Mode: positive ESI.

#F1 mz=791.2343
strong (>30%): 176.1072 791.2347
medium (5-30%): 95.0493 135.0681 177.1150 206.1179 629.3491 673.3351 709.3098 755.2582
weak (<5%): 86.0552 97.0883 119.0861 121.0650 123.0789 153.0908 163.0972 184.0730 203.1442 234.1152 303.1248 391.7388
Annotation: Fragments with one fitting formula: 121.0650 C8H9O+, 95.0493 C6H7O+. Formula: undetermined. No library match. Retention 347 s.

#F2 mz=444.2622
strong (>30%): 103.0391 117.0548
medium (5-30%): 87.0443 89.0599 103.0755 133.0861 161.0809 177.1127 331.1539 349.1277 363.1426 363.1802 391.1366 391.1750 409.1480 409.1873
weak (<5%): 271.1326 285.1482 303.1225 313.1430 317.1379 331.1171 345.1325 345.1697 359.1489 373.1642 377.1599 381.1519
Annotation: Fragments with one fitting formula: 161.0809 C7H13O4+, 133.0861 C6H13O3+, 117.0548 C5H9O3+, 103.0755 C5H11O2+, 103.0391 C4H7O3+, 89.0599 C4H9O2+, 87.0443 C4H7O2+. Often a marker: 133.0861 (polyethylene glycol unit), 89.0599 (polyethylene glycol unit); isomers are possible. Formula: undetermined. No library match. Retention 343 s.

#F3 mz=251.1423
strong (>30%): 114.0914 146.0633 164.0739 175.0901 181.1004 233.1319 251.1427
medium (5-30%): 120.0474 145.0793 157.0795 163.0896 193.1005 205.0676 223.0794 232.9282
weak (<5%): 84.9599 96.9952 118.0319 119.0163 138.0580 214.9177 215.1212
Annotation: Losses from the precursor: H2O to 233.1319. Candidate ion formulas, none certain: C10H23N2O3S+ (81% of fragment height). Top candidate: [M+H]+ of C10H22N2O3S. If C10H23N2O3S+: fragment formulas: 233.1319 C10H21N2O2S+, 215.1212 C10H19N2OS+, 193.1005 C7H17N2O2S+, 181.1004 C6H17N2O2S+, 175.0901 C7H15N2OS+, 164.0739 C6H14NO2S+, 163.0896 C6H15N2OS+, 157.0795 C7H13N2S+, 146.0633 C6H12NOS+, 145.0793 C6H13N2S+, 138.0580 C4H12NO2S+, 120.0474 C4H10NOS+, 114.0914 C6H12NO+, 96.9952 CH5O3S+. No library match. Retention 35 s.

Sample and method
Source given for the study: Ocean Environmental Samples
MS platform: Q Exactive
This injection: method: Q Exactive LC-MS
Study: 220420 PlumesBlooms EnvMetabOrbi
